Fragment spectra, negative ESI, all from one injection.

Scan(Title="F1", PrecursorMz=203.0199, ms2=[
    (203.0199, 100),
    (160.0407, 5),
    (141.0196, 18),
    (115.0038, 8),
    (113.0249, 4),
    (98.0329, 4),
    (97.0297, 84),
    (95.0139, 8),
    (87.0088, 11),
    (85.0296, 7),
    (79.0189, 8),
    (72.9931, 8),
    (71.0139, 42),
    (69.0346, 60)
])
[M-H]- of C7H8O7; best candidate, uncertain: Daucic acid, O=C(O)C1=CC(O)C(O)C(C(=O)O)O1. (p = 0.62). Collision energy 27.5.
Chance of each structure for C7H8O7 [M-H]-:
Daucic acid, O=C(O)C1=CC(O)C(O)C(C(=O)O)O1 0.62
O=C(O)CC(O)C1OC(=O)C(O)=C1O 0.04
other 0.34
Peaks:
203.0199 C7H7O7- precursor
141.0196 C6H5O4-
115.0038 C4H3O4-
113.0249 C5H5O3-
97.0297 C5H5O2-
95.0139 C5H3O2-
87.0088 C3H3O3-
85.0296 C4H5O2-
79.0189 C5H3O-
72.9931 C2HO3-
71.0139 C3H3O2-
69.0346 C4H5O-

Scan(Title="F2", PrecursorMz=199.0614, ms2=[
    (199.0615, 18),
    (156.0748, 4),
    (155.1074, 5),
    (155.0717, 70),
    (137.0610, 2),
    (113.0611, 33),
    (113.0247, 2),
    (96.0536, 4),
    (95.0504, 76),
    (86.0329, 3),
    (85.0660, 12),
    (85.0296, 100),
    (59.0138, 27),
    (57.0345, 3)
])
Ion C9H11O5-, likely [M-H]- of C9H12O5; structure open. (p = 0.79). Collision energy 27.5.
Chance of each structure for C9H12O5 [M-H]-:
3,4,6-trioxononanoic acid, CCCC(=O)CC(=O)C(=O)CC(=O)O 0.16
3-(1-Formyl-1-propenyl)pentanedioic acid, CC=C(C=O)C(CC(=O)O)CC(=O)O 0.08
(2-acetyl-2,3-dimethyl-4-oxooxetan-3-yl) acetate, CC(=O)OC1(C)C(=O)OC1(C)C(C)=O 0.04
other 0.72
Peaks:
199.0615 C9H11O5- precursor
155.0717 C8H11O3-
113.0611 C6H9O2-
95.0504 C6H7O-
85.0660 C5H9O-
85.0296 C4H5O2-
59.0138 C2H3O2-

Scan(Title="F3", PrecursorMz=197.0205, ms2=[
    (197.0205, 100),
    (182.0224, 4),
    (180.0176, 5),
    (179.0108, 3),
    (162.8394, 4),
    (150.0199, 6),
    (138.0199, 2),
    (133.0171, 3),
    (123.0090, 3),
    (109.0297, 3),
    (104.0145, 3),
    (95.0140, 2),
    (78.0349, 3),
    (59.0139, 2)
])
The ion is C7H5N2O5-. (p = 0.99). Collision energy 27.5.
Peaks:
197.0205 C7H5N2O5- precursor
180.0176 C7H4N2O4-•
138.0199 C6H4NO3-
109.0297 C6H5O2-
95.0140 C5H3O2-
78.0349 C5H4N-

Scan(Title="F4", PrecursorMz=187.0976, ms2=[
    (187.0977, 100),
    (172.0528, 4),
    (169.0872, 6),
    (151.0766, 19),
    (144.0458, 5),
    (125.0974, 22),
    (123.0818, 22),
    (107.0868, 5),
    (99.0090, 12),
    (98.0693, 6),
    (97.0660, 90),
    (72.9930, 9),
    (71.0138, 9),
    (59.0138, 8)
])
Tentatively the lipid FA 9:1;O2 (C9H16O4, [M-H]-). (p = 0.58). Collision energy 27.5.
Peaks:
187.0977 C9H15O4- precursor
169.0872 C9H13O3-
151.0766 C9H11O2-
125.0974 C8H13O-
123.0818 C8H11O-
107.0868 C8H11-
99.0090 C4H3O3-
97.0660 C6H9O-
72.9930 C2HO3-
71.0138 C3H3O2-
59.0138 C2H3O2-

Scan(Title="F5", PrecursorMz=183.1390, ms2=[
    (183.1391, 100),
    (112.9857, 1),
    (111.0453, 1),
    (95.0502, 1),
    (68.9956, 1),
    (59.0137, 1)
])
Ion C11H19O2-, likely [M-H]- of C11H20O2; structure open. (p = 0.90). Collision energy 27.5.
Peaks:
183.1391 C11H19O2- precursor
111.0453 C6H7O2-
95.0502 C6H7O-
59.0137 C2H3O2-

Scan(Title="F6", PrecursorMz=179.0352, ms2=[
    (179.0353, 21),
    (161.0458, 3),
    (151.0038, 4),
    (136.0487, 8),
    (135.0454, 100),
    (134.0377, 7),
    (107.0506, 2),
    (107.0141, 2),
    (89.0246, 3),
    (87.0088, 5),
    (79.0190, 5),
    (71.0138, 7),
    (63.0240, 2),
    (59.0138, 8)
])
Likely Caffeic acid, O=C(O)C=Cc1ccc(O)c(O)c1 (C9H8O4, [M-H]-). (p = 0.85). Collision energy 27.5.
Chance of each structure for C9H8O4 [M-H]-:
Caffeic acid, O=C(O)C=Cc1ccc(O)c(O)c1 0.85
other 0.15
Peaks:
179.0353 C9H7O4- precursor
135.0454 C8H7O2-
87.0088 C3H3O3-
79.0190 C5H3O-
71.0138 C3H3O2-
59.0138 C2H3O2- acetate or sugar cross-ring ion

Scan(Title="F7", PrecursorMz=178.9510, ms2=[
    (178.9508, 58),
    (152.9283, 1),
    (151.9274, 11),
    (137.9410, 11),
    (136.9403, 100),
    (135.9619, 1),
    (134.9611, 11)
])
Reads as inorganic or metal-containing ion. (p = 0.80). Collision energy 27.5.

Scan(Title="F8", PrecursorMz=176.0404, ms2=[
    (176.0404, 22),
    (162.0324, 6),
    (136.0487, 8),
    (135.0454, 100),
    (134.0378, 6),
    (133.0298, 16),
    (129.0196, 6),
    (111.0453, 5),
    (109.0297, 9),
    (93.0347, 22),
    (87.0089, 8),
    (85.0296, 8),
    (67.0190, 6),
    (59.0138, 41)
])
By mass alone: 87.0089 C3H3O3-, 85.0296 C4H5O2-, 67.0190 C4H3O-, 59.0138 C2H3O2-. No formula scored well. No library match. Collision energy 27.5.

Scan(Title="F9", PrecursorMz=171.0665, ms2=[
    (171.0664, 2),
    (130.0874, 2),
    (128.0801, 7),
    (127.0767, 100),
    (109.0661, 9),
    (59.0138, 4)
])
Best ion formula, uncertain: C8H11O4-. This spectrum alone may not be enough to confirm it. (p = 0.64). Collision energy 27.5.
Chance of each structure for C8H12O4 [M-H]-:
1,2-Cyclohexanedicarboxylic acid, O=C(O)C1CCCCC1C(=O)O 0.06
other 0.94
Peaks:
171.0664 C8H11O4- precursor
127.0767 C7H11O2-
109.0661 C7H9O-
59.0138 C2H3O2-

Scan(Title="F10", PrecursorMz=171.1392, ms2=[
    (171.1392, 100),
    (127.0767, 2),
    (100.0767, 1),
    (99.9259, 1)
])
Ion C10H19O2-, likely [M-H]- of C10H20O2; structure open. (p = 0.85). Collision energy 27.5.
Peaks:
171.1392 C10H19O2- precursor
127.0767 C7H11O2-

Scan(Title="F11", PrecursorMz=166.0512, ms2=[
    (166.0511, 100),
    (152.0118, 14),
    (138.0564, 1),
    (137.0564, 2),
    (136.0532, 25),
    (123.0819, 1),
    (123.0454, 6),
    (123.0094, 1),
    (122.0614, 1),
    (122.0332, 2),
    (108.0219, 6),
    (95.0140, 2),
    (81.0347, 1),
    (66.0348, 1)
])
Ion C8H8NO3-, likely [M-H]- of C8H9NO3; structure open. Collision energy 27.5.

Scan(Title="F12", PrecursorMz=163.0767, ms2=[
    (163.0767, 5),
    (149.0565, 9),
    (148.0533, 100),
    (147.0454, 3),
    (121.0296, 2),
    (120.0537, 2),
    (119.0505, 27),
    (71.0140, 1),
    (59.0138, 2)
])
Ion C10H11O2-, likely [M-H]- of C10H12O2; structure open. (p = 0.99). Collision energy 27.5.
Chance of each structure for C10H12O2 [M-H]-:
Isoeugenol, CC=Cc1ccc(O)c(OC)c1 0.24
Chavibetol, C=CCc1ccc(OC)c(O)c1 0.11
o-Eugenol, C=CCc1cccc(OC)c1O 0.04
other 0.61
Peaks:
163.0767 C10H11O2- precursor
148.0533 C9H8O2-•
119.0505 C8H7O-

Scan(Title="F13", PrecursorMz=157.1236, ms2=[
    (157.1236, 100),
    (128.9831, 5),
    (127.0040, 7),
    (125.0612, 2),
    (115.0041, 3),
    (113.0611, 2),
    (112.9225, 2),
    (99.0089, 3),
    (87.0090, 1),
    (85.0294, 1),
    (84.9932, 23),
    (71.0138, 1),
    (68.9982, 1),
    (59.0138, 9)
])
By mass alone: 113.0611 C6H9O2-, 85.0294 C4H5O2-, 71.0138 C3H3O2-, 59.0138 C2H3O2-. No formula scored well. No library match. Collision energy 27.5.

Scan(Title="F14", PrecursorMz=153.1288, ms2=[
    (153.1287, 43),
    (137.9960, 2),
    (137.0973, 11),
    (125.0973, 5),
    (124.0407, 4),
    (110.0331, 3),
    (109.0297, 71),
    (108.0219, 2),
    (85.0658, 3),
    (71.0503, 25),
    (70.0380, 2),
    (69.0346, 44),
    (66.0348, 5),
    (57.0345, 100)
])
Ion C10H17O-, likely [M-H]- of C10H18O; structure open. (p = 0.70). Collision energy 27.5.
Chance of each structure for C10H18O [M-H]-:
Linalool, C=CC(C)(O)CCC=C(C)C 0.13
citronellal, CC(C)=CCCC(C)CC=O 0.06
other 0.81
Peaks:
153.1287 C10H17O- precursor
137.0973 C9H13O-
125.0973 C8H13O-
71.0503 C4H7O-
69.0346 C4H5O-
57.0345 C3H5O-

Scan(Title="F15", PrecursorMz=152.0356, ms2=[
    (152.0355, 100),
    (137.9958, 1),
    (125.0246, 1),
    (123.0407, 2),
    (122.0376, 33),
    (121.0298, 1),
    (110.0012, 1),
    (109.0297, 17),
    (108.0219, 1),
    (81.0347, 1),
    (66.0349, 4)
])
The ion is C7H6NO3-. Collision energy 27.5.

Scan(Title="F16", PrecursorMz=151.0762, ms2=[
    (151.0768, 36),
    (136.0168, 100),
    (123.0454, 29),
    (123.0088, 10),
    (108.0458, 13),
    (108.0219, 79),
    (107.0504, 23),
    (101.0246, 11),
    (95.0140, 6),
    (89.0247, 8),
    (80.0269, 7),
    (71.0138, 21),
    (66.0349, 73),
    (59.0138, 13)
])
Best ion formula, uncertain: C9H11O2-. This spectrum alone may not be enough to confirm it. Collision energy 27.5.

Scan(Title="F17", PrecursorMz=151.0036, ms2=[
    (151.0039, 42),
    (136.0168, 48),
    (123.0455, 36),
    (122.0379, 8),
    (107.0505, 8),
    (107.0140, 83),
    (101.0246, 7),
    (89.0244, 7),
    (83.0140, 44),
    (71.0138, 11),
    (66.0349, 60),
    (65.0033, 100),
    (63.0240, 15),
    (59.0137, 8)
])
Ion C7H3O4-, likely [M-H]- of C7H4O4; structure open. (p = 0.85). Collision energy 27.5.
Peaks:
151.0039 C7H3O4- precursor
65.0033 C4HO-
63.0240 C5H3-

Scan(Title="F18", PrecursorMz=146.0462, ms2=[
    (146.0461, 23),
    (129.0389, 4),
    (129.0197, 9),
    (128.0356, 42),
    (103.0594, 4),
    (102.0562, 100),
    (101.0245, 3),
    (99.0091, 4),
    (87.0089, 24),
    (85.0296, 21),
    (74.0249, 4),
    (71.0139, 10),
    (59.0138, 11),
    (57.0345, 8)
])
Likely glutamic acid, NC(CCC(=O)O)C(=O)O (C5H9NO4, [M-H]-). Class: Carboxylic acids and derivatives. (p = 0.86). Collision energy 27.5.
Chance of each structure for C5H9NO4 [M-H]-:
glutamic acid, NC(CCC(=O)O)C(=O)O 0.86
other 0.14
Peaks:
146.0461 C5H8NO4- precursor
129.0197 C5H5O4-
128.0356 C5H6NO3-
102.0562 C4H8NO2-
87.0089 C3H3O3-
85.0296 C4H5O2-
71.0139 C3H3O2-
59.0138 C2H3O2- acetate or sugar cross-ring ion
57.0345 C3H5O-

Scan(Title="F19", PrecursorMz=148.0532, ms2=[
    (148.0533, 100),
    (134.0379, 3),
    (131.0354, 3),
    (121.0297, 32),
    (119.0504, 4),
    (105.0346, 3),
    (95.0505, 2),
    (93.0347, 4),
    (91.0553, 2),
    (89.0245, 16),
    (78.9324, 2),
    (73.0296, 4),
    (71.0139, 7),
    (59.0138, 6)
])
By mass alone: 95.0505 C6H7O-, 93.0347 C6H5O-, 91.0553 C7H7-. No formula scored well. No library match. Collision energy 27.5.

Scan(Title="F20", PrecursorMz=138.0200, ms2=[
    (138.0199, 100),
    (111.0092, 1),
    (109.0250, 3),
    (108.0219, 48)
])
Ion C6H4NO3-, likely [M-H]- of C6H5NO3; structure open. Collision energy 27.5.

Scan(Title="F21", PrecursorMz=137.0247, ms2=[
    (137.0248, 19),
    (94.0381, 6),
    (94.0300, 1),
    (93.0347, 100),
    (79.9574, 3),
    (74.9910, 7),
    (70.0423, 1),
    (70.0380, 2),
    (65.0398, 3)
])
Neutral losses: CO2 to 93.0347. By mass alone: 93.0347 C6H5O-. Ranked ion formulas (unconfirmed): C7H5O3-, score 0.55. The first would be C7H6O3 as [M-H]-. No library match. Collision energy 27.5.

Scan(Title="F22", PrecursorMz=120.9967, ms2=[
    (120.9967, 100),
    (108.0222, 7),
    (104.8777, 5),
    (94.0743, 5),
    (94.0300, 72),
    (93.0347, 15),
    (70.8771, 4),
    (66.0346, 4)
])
No formula scored well. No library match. Collision energy 27.5.

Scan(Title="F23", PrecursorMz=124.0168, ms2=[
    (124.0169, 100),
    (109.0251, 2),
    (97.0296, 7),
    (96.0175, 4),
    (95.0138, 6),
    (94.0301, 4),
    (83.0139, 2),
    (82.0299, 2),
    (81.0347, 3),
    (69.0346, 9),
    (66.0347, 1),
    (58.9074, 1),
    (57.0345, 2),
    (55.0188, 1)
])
By mass alone: 95.0138 C5H3O2-, 83.0139 C4H3O2-, 57.0345 C3H5O-, 55.0188 C3H3O-. No formula scored well. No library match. Collision energy 27.5.

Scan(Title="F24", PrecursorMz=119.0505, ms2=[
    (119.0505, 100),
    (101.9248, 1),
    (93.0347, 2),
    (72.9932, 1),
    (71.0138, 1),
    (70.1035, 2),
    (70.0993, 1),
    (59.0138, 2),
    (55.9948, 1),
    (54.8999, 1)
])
By mass alone: 93.0347 C6H5O-. No formula scored well. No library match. Collision energy 27.5.

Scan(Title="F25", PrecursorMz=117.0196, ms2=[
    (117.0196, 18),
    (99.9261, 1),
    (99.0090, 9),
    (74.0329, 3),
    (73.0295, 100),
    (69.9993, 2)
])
Likely Succinic acid, O=C(O)CCC(=O)O (C4H6O4, [M-H]-). (p = 0.73). Collision energy 27.5.
Chance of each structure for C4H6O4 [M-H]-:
Succinic acid, O=C(O)CCC(=O)O 0.73
other 0.27
Peaks:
117.0196 C4H5O4- precursor
99.0090 C4H3O3-
73.0295 C3H5O2-

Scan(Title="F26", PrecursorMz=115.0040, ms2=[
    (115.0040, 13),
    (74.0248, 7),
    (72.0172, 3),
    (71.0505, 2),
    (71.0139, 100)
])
Likely Fumaric acid, O=C(O)C=CC(=O)O (C4H4O4, [M-H]-). (p = 0.81). Collision energy 27.5.
Chance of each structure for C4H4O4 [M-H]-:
Fumaric acid, O=C(O)C=CC(=O)O 0.81
other 0.19
Peaks:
115.0040 C4H3O4- precursor
71.0139 C3H3O2-

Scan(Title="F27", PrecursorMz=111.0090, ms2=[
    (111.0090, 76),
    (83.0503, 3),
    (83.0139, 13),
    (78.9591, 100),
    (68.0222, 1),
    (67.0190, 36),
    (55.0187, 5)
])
Ion C5H3O3-, likely [M-H]- of C5H4O3; structure open. Collision energy 27.5.

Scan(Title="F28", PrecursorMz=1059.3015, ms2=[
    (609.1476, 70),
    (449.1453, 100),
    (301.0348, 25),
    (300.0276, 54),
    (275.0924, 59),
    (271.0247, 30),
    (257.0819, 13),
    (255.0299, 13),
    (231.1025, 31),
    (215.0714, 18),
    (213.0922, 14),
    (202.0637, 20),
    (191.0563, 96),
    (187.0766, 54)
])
No formula scored well. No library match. Collision energy 27.5.

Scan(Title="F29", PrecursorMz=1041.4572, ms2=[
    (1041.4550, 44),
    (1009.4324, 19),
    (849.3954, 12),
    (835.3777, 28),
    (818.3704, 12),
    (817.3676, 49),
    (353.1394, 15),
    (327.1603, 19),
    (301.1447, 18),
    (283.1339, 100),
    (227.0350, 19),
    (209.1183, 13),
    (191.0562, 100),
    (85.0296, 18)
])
Neutral losses: CH4O to 1009.4324. By mass alone: 85.0296 C4H5O2-. No formula scored well. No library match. Collision energy 27.5.

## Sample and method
Species named by the depositors: Hypericum longistylum
Acquired on: Q Exactive
Study: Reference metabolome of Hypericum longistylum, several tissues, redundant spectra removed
